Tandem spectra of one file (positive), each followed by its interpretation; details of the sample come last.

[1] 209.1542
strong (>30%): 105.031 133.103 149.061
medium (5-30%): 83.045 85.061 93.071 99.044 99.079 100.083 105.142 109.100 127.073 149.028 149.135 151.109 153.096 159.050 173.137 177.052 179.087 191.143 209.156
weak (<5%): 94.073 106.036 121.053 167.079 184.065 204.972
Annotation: Tentative composition C13H21O2+. Much of the strong signal is not assigned to this ion. Elutes at 201 s.

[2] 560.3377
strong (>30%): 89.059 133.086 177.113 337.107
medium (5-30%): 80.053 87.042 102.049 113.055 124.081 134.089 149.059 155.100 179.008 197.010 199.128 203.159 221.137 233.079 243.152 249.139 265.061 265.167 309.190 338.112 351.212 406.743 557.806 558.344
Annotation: Low-mass fragments fit 133.086 C6H13O3+, 89.059 C4H9O2+. Often a marker: 133.086 (polyethylene glycol unit), 89.059 (polyethylene glycol unit); isomers are possible. Elutes at 204 s.

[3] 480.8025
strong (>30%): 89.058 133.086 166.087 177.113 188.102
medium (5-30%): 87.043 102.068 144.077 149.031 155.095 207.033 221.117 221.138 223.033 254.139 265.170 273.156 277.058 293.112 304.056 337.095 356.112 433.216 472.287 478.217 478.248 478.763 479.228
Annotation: Low-mass fragments fit 166.087 C9H12NO2+, 133.086 C6H13O3+. Often a marker: 133.086 (polyethylene glycol unit); isomers are possible. Elutes at 196 s.

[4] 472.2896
strong (>30%): 89.059 [C4H9O2+] 133.086 [C6H13O3+] 177.113 [C8H17O4+] 221.140 [C13H19NO2+•]
medium (5-30%): 87.044 [C4H7O2+] 102.068 111.074 124.080 134.088 155.098 177.057 182.093 [C10H14O3+•] 199.126 233.081 [C13H13O4+] 243.156 261.113 262.114 263.090 263.124 345.179 469.240 469.278 470.263
weak (<5%): 120.859 181.081 261.102 283.177 397.239
Annotation: Ion formula C24H42NO8+; adduct and structure open. This scan alone may not settle the call. Estimated probability 0.91. Elutes at 196 s.

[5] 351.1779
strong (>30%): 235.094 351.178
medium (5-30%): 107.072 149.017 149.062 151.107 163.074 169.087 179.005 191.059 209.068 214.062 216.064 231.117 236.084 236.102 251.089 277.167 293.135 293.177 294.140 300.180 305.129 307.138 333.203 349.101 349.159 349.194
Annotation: Tentative composition C17H28NaO6+. Elutes at 197 s.

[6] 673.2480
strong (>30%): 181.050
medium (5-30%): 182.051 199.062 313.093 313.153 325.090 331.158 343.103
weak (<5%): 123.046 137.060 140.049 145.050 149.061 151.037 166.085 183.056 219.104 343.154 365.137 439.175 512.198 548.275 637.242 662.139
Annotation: Ion formula C34H41O14+; adduct and structure open. This scan alone may not settle the call. Elutes at 201 s.

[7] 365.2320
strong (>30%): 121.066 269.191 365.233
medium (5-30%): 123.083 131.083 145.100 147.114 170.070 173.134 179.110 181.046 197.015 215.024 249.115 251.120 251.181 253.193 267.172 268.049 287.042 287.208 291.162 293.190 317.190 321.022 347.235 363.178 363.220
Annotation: Tentative composition C21H33O5+. Elutes at 199 s.

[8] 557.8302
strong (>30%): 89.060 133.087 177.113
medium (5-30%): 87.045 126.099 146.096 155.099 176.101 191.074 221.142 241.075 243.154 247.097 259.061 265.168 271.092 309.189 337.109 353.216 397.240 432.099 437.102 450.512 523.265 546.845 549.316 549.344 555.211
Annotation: Low-mass fragments fit 146.096 C10H12N+, 133.087 C6H13O3+, 89.060 C4H9O2+, 87.045 C4H7O2+. Often a marker: 133.087 (polyethylene glycol unit), 89.060 (polyethylene glycol unit); isomers are possible. Elutes at 204 s.

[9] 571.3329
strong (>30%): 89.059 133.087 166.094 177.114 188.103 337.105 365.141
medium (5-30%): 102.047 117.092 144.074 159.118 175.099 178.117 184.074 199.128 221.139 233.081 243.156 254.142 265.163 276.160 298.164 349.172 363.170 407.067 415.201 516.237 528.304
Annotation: Low-mass fragments fit 117.092 C6H13O2+, 89.059 C4H9O2+. Often a marker: 89.059 (polyethylene glycol unit); isomers are possible. Elutes at 205 s.

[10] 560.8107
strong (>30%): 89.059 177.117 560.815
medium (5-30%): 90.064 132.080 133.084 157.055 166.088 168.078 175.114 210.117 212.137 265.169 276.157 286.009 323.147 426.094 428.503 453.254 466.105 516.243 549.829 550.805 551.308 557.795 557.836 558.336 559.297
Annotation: Low-mass fragments fit 132.080 C9H10N+, 89.059 C4H9O2+. Often a marker: 89.059 (polyethylene glycol unit); isomers are possible. Elutes at 203 s.

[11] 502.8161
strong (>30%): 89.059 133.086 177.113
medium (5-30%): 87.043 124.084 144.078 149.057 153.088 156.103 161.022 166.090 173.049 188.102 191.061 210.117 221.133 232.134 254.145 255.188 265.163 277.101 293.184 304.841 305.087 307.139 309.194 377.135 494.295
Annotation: Low-mass fragments fit 133.086 C6H13O3+, 89.059 C4H9O2+, 87.043 C4H7O2+. Often a marker: 133.086 (polyethylene glycol unit), 89.059 (polyethylene glycol unit); isomers are possible. Elutes at 198 s.

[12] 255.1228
strong (>30%): 105.034 [C7H5O+ (C6H14O4 lost)] 149.059 [C9H9O2+ (C4H10O3 lost)] 150.066 [C9H10O2+•]
medium (5-30%): 86.061 113.979 115.954 131.051 138.043 169.087 [C9H13O3+ (C4H6O2 lost)] 173.019 175.135 177.058 179.075 180.066 188.988 192.147 196.078 199.123 209.154 213.083 219.141 222.089 222.142 223.023 233.167 237.114 244.105 246.126
Annotation: Ion C13H19O5+, likely [M+H]+ of C13H18O5; structure open. Estimated probability 0.81. Elutes at 200 s.
Chance of each structure for C13H18O5 [M+H]+: 0.21 2-[2-(2-hydroxyethoxy)ethoxy]ethyl benzoate, O=C(OCCOCCOCCO)c1ccccc1; 0.79 other

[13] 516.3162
strong (>30%): 89.059 [C4H9O2+] 133.086 [C6H13O3+] 146.095 [C10H12N+] 177.112 [C8H17O4+] 221.137 [C10H21O5+]
medium (5-30%): 80.054 87.044 [C4H7O2+] 102.069 124.080 134.086 149.058 155.097 199.122 205.126 211.168 [C13H23O2+] 219.120 233.079 243.149 249.149 [C15H21O3+] 265.168 [C15H23NO3+•] 287.122 305.132 309.172 321.176 324.028 331.716 417.924 516.320 [C26H46NO9+ (precursor)]
Annotation: Tentative composition C26H46NO9+. Estimated probability 0.83. Elutes at 200 s.

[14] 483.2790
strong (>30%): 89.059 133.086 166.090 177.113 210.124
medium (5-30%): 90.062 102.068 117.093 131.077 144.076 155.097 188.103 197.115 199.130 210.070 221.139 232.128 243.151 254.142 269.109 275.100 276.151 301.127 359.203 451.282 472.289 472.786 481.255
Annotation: Low-mass fragments fit 144.076 C5H10N3O2+, 133.086 C6H13O3+, 89.059 C4H9O2+. Often a marker: 133.086 (polyethylene glycol unit), 89.059 (polyethylene glycol unit); isomers are possible. Elutes at 196 s.

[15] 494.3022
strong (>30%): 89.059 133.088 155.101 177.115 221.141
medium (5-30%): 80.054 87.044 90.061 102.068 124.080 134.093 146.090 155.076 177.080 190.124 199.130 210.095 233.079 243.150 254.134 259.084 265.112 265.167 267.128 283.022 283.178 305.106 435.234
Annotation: Low-mass fragments fit 89.059 C4H9O2+, 87.044 C4H7O2+. Often a marker: 89.059 (polyethylene glycol unit); isomers are possible. Elutes at 198 s.

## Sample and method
Sample origin: Homo sapiens
Acquired on: maXis
Sample: material: feces
Title: Danone fermentation study
Tags: fecal, fermentation, fermented foods
